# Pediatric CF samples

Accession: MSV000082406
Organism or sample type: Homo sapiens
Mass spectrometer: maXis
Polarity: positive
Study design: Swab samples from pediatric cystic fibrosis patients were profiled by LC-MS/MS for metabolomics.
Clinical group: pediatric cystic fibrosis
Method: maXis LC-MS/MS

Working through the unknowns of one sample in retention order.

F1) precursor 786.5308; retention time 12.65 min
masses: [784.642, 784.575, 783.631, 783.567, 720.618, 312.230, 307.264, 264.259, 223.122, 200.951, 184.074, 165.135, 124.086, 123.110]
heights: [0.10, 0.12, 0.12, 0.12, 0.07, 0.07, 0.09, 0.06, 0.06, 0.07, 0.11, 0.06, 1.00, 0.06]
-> Small ions: 124.086 C6H10N3+.

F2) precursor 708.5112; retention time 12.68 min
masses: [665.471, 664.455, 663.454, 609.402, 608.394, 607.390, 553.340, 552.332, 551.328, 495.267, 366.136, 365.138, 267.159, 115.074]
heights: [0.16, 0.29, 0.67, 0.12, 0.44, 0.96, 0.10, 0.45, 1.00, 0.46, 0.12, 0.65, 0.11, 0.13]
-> Mass differences fit C2H7N to 663.454.

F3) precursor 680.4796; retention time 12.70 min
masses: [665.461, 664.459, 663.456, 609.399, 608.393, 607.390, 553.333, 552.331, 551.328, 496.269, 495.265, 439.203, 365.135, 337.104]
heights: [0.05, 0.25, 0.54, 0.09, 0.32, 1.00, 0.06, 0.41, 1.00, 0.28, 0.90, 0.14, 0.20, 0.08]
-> [M+NH4]+ of C42H63O4P, probably Tris(2,4-di-tert-butylphenyl)phosphate, CC(C)(C)c1ccc(OP(=O)(Oc2ccc(C(C)(C)C)cc2C(C)(C)C)Oc2ccc(C(C)(C)C)cc2C(C)(C)C)c(C(C)(C)C)c1. Likely class: Organic phosphoric acids and derivatives. Confidence 0.80.
Chance of each structure for C42H63O4P [M+NH4]+: 0.80 Tris(2,4-di-tert-butylphenyl)phosphate, CC(C)(C)c1ccc(OP(=O)(Oc2ccc(C(C)(C)C)cc2C(C)(C)C)Oc2ccc(C(C)(C)C)cc2C(C)(C)C)c(C(C)(C)C)c1; 0.20 not listed
Peak formulas, by exact mass: 607.390: C38H56O4P+; 551.328: C34H48O4P+; 495.265: C30H40O4P+; 439.203: C26H32O4P+

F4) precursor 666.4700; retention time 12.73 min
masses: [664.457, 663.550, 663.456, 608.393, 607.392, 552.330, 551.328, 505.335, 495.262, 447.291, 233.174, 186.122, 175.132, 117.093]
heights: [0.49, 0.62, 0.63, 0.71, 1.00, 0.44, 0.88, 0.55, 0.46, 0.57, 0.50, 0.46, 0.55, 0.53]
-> No annotation.

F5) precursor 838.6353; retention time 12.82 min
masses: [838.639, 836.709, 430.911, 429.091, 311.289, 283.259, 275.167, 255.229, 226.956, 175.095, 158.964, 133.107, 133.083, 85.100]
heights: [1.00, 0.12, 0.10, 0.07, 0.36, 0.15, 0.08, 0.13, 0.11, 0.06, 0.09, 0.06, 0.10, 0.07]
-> Ion formula probably C46H89NNaO10+. This ion alone may not settle the call.

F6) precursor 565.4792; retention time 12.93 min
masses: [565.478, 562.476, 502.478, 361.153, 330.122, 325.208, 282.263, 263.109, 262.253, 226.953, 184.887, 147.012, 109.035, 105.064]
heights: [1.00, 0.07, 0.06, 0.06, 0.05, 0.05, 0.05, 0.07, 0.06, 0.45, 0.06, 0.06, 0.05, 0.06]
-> Ion formula probably C33H66NaO5+. This ion alone may not settle the call.

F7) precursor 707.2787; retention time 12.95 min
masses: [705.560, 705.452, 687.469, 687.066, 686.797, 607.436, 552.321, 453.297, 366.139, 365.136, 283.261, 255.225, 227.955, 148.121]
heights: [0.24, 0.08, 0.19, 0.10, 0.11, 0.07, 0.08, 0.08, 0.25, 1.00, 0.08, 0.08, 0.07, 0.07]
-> Ion formula probably C40H44NaO10+. A better scan would help confirm this. Confidence 0.69.

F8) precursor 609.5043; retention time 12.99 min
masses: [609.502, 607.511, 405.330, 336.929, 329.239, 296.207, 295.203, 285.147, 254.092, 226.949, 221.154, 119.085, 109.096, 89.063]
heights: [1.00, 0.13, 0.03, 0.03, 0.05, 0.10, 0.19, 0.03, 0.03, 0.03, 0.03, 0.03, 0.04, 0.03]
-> Small ions: 119.085 C9H11+.

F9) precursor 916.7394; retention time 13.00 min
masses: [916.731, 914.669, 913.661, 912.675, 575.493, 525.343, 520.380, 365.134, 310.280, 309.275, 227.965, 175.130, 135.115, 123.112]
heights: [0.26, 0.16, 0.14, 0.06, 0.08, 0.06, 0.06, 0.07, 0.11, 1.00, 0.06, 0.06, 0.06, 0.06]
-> Ion formula probably C59H98NO6+. A better scan would help confirm this. Some main peaks are unassigned, so the spectrum may be mixed.

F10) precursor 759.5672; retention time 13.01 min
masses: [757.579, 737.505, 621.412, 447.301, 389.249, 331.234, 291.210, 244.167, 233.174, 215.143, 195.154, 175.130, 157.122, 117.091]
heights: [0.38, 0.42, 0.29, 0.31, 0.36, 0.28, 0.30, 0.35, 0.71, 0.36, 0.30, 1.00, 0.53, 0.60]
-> Small ions: 157.122 C9H17O2+, 117.091 C6H13O2+.

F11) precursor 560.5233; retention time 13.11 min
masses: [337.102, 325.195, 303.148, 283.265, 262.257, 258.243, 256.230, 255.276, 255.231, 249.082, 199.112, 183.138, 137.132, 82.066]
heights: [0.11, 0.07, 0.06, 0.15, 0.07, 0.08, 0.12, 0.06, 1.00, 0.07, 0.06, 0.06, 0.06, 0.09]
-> Ion C33H70NO5+, likely [M+NH4]+ of C33H66O5; structure open. A better scan would help confirm this. Confidence 0.86.
Peak formulas, by exact mass: 258.243: C15H32NO2+; 255.231: C16H31O2+; 183.138: C11H19O2+; 137.132: C10H17+

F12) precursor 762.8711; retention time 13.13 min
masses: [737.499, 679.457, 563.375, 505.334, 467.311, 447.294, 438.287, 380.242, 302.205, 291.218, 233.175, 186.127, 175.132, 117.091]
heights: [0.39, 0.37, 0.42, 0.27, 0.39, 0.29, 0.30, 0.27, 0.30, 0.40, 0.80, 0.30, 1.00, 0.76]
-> Small ions: 117.091 C6H13O2+.

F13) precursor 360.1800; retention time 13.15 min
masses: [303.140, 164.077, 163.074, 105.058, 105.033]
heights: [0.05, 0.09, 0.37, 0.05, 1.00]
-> Ion formula probably C20H26NO5+. This ion alone may not settle the call. Confidence 0.82.
Peak formulas, by exact mass: 163.074: C10H11O2+; 105.033: C7H5O+

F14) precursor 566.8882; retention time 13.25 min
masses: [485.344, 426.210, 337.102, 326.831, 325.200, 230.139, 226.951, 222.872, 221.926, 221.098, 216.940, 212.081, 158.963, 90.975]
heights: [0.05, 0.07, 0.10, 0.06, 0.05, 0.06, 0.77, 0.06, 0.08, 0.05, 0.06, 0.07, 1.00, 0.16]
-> Reads as inorganic or metal-containing ion. Confidence 0.80.

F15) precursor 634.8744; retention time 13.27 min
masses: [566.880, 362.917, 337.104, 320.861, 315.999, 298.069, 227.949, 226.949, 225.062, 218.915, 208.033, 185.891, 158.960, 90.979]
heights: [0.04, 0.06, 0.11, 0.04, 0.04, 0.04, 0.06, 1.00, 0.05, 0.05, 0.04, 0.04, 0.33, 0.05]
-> Reads as inorganic or metal-containing ion. Confidence 0.80.

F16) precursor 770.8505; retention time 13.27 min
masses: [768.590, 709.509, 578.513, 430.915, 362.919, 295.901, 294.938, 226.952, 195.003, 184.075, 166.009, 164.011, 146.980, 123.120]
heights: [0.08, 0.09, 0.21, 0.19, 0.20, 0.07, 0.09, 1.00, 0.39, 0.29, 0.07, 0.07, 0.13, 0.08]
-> Reads as salt cluster ion (C11H7O18F6Na10+). A better scan would help confirm this. Confidence 0.88.

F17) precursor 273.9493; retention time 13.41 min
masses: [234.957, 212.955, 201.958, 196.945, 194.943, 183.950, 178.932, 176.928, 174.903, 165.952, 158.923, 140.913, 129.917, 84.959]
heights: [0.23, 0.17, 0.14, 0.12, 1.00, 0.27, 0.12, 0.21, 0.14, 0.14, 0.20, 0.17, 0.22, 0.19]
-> Reads as inorganic or metal-containing ion. Confidence 0.65.

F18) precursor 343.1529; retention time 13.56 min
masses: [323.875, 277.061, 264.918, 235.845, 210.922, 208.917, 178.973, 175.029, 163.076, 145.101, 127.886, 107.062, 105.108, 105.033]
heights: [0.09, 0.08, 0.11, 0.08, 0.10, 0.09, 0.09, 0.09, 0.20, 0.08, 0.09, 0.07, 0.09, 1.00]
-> [M+H]+ of C20H22O5; a weak lead is Di(propylene glycol) dibenzoate, CC(COCC(C)OC(=O)c1ccccc1)OC(=O)c1ccccc1 or something close to it. Confidence 0.64.
Chance of each structure for C20H22O5 [M+H]+: 0.39 Di(propylene glycol) dibenzoate, CC(COCC(C)OC(=O)c1ccccc1)OC(=O)c1ccccc1; 0.09 2-(2-benzoyloxypropoxy)propyl benzoate, CC(COC(=O)c1ccccc1)OCC(C)OC(=O)c1ccccc1; 0.09 3-(2-benzoyloxypropoxy)propyl benzoate, CC(COCCCOC(=O)c1ccccc1)OC(=O)c1ccccc1; 0.43 not listed
Peak formulas, by exact mass: 163.076: C10H11O2+; 145.101: C11H13+; 105.033: C7H5O+
